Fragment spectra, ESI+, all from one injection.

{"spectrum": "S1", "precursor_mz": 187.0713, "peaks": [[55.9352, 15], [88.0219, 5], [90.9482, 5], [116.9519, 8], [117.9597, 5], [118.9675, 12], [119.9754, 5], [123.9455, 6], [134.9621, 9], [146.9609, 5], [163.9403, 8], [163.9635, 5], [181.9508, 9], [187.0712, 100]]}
Tentative composition C7H11N2O4+. This spectrum alone may not be enough to confirm it. Retention time: 1.8 min.

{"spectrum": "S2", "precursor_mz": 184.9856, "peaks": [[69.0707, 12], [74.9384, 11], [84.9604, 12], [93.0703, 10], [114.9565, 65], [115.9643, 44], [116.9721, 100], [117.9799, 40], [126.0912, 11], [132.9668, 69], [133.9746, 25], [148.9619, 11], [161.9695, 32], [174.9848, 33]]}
Reads as inorganic or metal-containing ion. Retention time: 1.8 min.

{"spectrum": "S3", "precursor_mz": 171.1492, "charge_state": "1+", "peaks": [[55.0550, 20, "C4H7+ loss of C5H12N2O"], [69.0706, 11, "C5H9+ loss of C4H10N2O"], [72.0451, 59, "C3H6NO+ loss of C6H13N"], [83.0861, 23, "C6H11+ loss of C3H8N2O"], [89.0715, 73, "C3H9N2O+ loss of C6H10"], [97.0079, 6], [97.1016, 5, "C7H13+ loss of C2H6N2O"], [107.0857, 8, "C8H11+ loss of CH8N2O"], [111.0443, 6], [125.0961, 6, "C8H13O+ loss of CH6N2"], [135.1168, 5], [148.0184, 7], [148.9771, 8], [171.1491, 100, "precursor"]]}
Likely formula C9H18N2O ([M+H]+, ion C9H19N2O+). Retention time: 1.8 min.
Possible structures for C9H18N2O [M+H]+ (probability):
  3-Cyclohexyl-1,1-dimethylurea, CN(C)C(=O)NC1CCCCC1, p=0.48
  something else, p=0.52

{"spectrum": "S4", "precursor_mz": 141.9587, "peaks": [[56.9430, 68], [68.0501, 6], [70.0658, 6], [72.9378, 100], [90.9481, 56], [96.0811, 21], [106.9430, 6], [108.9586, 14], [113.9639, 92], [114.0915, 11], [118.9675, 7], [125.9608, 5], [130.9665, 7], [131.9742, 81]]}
Reads as inorganic or metal-containing ion. Retention time: 1.8 min.

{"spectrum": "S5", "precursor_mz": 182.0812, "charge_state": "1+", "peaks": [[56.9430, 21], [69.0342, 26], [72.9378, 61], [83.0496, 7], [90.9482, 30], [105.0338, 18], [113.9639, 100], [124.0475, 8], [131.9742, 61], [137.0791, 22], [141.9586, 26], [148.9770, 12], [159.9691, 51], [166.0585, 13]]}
The ion is C9H12NO3+. This scan alone may not settle the call. Some main peaks are unassigned, so the spectrum may be mixed. Retention time: 1.8 min.

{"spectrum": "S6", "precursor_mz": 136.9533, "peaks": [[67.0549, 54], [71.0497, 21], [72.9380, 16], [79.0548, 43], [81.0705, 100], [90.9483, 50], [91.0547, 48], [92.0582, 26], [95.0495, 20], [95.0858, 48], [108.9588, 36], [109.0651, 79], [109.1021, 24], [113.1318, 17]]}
Reads as iron adduct ion (FeCH5O4+). Retention time: 1.8 min.

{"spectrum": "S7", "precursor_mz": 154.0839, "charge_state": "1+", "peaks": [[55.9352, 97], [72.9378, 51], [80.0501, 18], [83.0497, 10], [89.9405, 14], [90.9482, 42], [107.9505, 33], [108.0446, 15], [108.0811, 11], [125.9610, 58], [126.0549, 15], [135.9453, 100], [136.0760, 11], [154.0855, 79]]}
Tentative composition C6H13NNaO2+. Another ion of the same compound would help confirm this. Some main peaks are unassigned, so the spectrum may be mixed. Retention time: 1.9 min.

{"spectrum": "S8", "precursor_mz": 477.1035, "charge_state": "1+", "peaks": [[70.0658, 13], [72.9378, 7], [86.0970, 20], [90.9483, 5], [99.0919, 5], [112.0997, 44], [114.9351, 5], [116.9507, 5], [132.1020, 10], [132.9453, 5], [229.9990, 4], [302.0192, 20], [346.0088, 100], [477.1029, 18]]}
Reads as iron adduct ion (FeC16H27N3O10+). Retention time: 1.9 min.

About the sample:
Source: Homo sapiens
Study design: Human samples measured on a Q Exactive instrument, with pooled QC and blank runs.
Method: Q Exactive
Project: data grenoble-08-06-2020-blabla
